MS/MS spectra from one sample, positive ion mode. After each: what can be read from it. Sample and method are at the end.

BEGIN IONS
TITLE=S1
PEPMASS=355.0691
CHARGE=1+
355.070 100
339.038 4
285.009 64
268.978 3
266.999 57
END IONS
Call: Likely siloxane background ion. Confidence 0.95. RT = 10.3 min

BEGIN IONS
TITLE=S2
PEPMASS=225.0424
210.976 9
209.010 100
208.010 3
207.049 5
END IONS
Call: Tentative formulas, best first: C10H10ClN2O2+ (52% of fragment height); C7H13O6S+ (52% of fragment height). RT = 10.3 min

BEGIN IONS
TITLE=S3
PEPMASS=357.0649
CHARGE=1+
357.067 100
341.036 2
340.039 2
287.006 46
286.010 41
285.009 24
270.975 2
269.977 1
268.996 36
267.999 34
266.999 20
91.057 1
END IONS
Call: Tentative formulas, best first: C14H18N2O5PS+ (97% of fragment height); C15H18ClN2O4S+ (97% of fragment height). RT = 10.3 min

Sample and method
Acquired on: LTQ Velos ETD
Method: lipidomics LC-MS/MS positive mode
Run type: pooled QC
Project: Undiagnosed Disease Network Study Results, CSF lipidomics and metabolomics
